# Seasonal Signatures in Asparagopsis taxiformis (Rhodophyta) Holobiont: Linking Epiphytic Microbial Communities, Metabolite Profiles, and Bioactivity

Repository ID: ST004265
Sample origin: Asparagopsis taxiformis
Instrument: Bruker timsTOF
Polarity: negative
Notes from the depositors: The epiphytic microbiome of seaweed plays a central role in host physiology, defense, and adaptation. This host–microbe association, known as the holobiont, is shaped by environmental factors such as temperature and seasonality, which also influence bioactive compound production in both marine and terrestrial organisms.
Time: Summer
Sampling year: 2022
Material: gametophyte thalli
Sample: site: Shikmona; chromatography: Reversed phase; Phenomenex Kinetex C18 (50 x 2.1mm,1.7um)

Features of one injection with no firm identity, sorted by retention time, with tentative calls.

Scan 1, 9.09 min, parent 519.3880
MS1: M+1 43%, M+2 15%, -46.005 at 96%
473.386:999[C27H53O6-] 474.385:500
Interpretation: Ion formula C28H55O8-; adduct and structure open.

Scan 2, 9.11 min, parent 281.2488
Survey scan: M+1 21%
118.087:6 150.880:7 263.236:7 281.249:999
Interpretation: Ion formula C18H33O2-; adduct and structure open. A better scan would help confirm this.

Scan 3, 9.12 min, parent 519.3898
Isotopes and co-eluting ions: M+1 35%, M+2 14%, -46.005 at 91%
281.248:464[C18H33O2-] 410.313:270 473.383:999[C27H53O6-]
Interpretation: Tentative composition C28H55O8-.

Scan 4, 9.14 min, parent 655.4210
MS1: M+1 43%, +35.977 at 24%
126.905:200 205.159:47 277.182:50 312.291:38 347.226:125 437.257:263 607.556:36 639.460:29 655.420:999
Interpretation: Tentative composition C39H59O8-. A better scan would help confirm this.

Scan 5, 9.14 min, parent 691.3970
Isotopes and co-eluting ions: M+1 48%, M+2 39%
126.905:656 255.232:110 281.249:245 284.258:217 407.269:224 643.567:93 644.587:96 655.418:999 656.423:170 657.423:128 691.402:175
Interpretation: Tentative composition C39H60ClO8-. Another ion of the same compound would help confirm this.

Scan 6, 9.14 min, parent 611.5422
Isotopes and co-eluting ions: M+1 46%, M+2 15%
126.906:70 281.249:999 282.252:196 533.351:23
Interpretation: Candidate ion formulas, none certain: C41H71O3- (40% of fragment height). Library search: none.

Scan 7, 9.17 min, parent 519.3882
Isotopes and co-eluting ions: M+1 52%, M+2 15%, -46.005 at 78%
126.905:432 473.384:999[C27H53O6-] 474.391:317
Interpretation: Tentative composition C28H55O8-.

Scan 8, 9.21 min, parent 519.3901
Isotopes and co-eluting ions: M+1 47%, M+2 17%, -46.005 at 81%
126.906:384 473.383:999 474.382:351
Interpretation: Ion formula C28H55O8-; adduct and structure open. A better scan would help confirm this.

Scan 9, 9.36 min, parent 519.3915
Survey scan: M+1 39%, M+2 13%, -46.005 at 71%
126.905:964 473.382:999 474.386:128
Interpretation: Tentative composition C28H55O8-. A better scan would help confirm this. Some main peaks are unassigned, so the spectrum may be mixed.

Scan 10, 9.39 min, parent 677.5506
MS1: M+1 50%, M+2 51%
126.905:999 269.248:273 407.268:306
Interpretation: Likely inorganic or metal-containing ion. A better scan would help confirm this.

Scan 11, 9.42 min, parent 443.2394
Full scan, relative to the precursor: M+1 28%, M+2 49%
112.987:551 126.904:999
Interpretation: Tentative composition C24H40ClO3S-. Another ion of the same compound would help confirm this. Some main peaks are unassigned, so the spectrum may be mixed.

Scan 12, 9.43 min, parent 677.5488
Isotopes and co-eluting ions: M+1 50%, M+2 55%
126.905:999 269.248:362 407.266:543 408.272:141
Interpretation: Likely inorganic or metal-containing ion. A better scan would help confirm this.

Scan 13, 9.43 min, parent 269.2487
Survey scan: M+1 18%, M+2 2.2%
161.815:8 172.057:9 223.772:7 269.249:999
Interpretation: Ion formula C17H33O2-; adduct and structure open.

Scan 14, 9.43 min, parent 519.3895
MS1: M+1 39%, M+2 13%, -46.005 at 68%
126.905:432 473.384:999[C27H53O6-] 474.385:418
Interpretation: Tentative composition C28H55O8-.

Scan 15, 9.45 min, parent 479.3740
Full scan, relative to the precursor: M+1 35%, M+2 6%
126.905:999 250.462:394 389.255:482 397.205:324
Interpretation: Tentative composition C29H51O5-. Some main peaks are unassigned, so the spectrum may be mixed.
